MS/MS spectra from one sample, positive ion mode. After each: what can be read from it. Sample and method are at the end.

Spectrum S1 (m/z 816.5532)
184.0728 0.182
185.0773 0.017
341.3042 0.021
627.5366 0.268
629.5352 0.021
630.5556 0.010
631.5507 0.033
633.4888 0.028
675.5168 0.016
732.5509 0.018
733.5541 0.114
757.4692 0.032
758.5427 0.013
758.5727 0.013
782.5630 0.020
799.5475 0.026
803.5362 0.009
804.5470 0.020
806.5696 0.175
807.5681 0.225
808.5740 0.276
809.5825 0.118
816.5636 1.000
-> Ion formula probably C45H80NNaO8P+. A better scan would help confirm this. RT = 362 s

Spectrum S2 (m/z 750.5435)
266.2806 0.015
361.2742 0.029 (C23H37O3+)
364.2621 0.114
387.2882 0.282 (C25H39O3+)
390.2728 0.023
510.2946 0.024
609.5214 0.392
750.5392 1.000 (C43H77NO7P+ (precursor))
-> Composition C43H77NO7P+; not identified further. Likely class: Glycerophospholipids. (p = 1.00). RT = 398 s

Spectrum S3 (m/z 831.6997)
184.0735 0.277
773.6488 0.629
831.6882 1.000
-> Ion formula probably C47H96N2O7P+. A better scan would help confirm this. RT = 448 s

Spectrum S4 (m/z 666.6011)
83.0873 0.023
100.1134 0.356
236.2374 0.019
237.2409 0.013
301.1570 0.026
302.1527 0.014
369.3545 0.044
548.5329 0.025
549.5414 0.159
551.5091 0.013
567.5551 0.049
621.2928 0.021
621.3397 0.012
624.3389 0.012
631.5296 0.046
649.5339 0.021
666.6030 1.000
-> Ion formula probably C41H80NO5+. A better scan would help confirm this. RT = 447 s

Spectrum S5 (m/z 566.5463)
224.2384 0.041 (C15H30N+)
236.2371 0.554 (C16H30N+)
254.2475 0.080 (C16H32NO+)
264.2683 0.118 (C18H34N+)
530.5308 0.110 (C36H68NO+ (2 H2O lost))
548.5391 1.000 (C36H70NO2+ (H2O lost))
566.5507 0.264 (C36H72NO3+ (precursor))
-> A weak lead: Cer 36:1;O2, C36H71NO3, [M+H]+. (p = 0.62). RT = 446 s

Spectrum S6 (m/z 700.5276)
266.2846 0.034 (C18H36N+)
279.2681 0.033 (C19H35O+)
337.2744 0.794 (C21H37O3+)
364.2616 0.367 (C18H39NO4P+)
460.2813 0.050 (C23H43NO6P+)
559.5082 0.213 (C37H67O3+)
682.5161 0.026
700.5265 1.000 (C39H75NO7P+ (precursor))
-> A weak lead: PE O-34:3, C39H74NO7P, [M+H]+. (p = 0.58). RT = 401 s

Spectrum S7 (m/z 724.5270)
203.1798 0.029 (C15H23+)
266.2847 0.037 (C18H36N+)
269.2277 0.025
279.2689 0.031 (C19H35O+)
361.2748 0.636 (C23H37O3+)
364.2624 0.391
438.3003 0.019
484.2828 0.060 (C25H43NO6P+)
583.5079 0.212 (C39H67O3+)
706.5181 0.034 (C41H73NO6P+ (H2O lost))
724.5267 1.000 (C41H75NO7P+ (precursor))
-> A weak lead: PE O-36:5, C41H74NO7P, [M+H]+. (p = 0.59). RT = 395 s

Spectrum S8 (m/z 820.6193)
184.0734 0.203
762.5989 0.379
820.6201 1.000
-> Ion formula probably C48H87NO7P+. A better scan would help confirm this. RT = 427 s

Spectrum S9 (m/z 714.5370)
280.3015 0.015
293.2835 0.031 (C20H37O+)
337.2726 0.387 (C21H37O3+)
378.2775 0.201
417.3495 0.013
441.3305 0.025
460.2732 0.035
551.4946 0.049
573.5256 0.105 (C38H69O3+)
696.5347 0.014
714.5429 1.000 (C40H77NO7P+ (precursor))
-> Ion formula probably C40H77NO7P+. RT = 416 s

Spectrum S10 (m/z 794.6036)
184.0736 0.162 (C5H15NO4P+)
653.5488 1.000
-> A weak lead: PC O-38:5, C46H84NO7P, [M+H]+. (p = 0.50). RT = 420 s

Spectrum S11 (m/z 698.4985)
119.0859 0.216 (C9H11+)
547.4000 0.045 (C33H55O6+)
681.4710 1.000 (C42H65O7+ (NH3 lost))
698.4975 0.411 (C42H68NO7+ (precursor))
-> Ion formula probably C42H68NO7+. (p = 0.58). RT = 365 s.
Structure candidates for C42H64O7 [M+NH4]+, most likely first: CCCCCCCCCCCCCCCCCC(=O)OCC(O)C1OC(c2ccc(C)c(C)c2)OC2COC(c3ccc(C)c(C)c3)OC21: 14%; none of these: 86%

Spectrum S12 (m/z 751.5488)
579.5358 1.000 (C37H71O4+)
610.5239 0.135
751.5432 0.179 (C40H80O10P+ (precursor))
-> Ion formula probably C40H80O10P+. RT = 383 s

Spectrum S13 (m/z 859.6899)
184.0733 0.103 (C5H15NO4P+)
760.5840 1.000 (C42H83NO8P+ (C6H13N lost))
-> Ion C48H96N2O8P+, likely [M+NH4]+ of C48H92NO8P; structure open. (p = 0.73). RT = 401 s

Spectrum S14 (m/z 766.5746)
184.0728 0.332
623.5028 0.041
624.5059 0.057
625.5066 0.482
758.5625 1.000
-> Composition C44H81NO7P+; not identified further. RT = 371 s

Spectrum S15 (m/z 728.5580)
294.3162 0.017
307.3005 0.019
337.2741 0.486 (C21H37O3+)
339.2910 0.029 (C21H39O3+)
390.2773 0.015
392.2928 0.258 (C20H43NO4P+)
460.2836 0.032 (C23H43NO6P+)
587.5402 0.148 (C39H71O3+)
728.5581 1.000 (C41H79NO7P+ (precursor))
-> A weak lead: PE O-36:3, C41H78NO7P, [M+H]+. (p = 0.52). RT = 439 s

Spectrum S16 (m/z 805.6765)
184.0729 1.000 (C5H15NO4P+)
185.0763 0.071
388.2968 0.041 (C21H43NO3P+)
414.3125 0.039
590.5836 0.033
622.4932 0.047
664.5674 0.063 (C37H79NO6P+)
746.4682 0.040
746.6022 0.103 (C42H85NO7P+ (C3H9N lost))
747.6055 0.233 (C41H84N2O7P+ (C4H10 lost))
773.6470 0.088
774.6598 0.040
776.1016 0.045
795.6131 0.036
795.6432 0.054
796.6360 0.099
799.6631 0.036
-> Ion formula probably C45H94N2O7P+. (p = 0.59). RT = 448 s

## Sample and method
Sample origin: Homo sapiens
This injection: clinical group: healthy control; material: plasma; method: reversed-phase LC-MS, positive mode, QTOF; treatment: rest
Data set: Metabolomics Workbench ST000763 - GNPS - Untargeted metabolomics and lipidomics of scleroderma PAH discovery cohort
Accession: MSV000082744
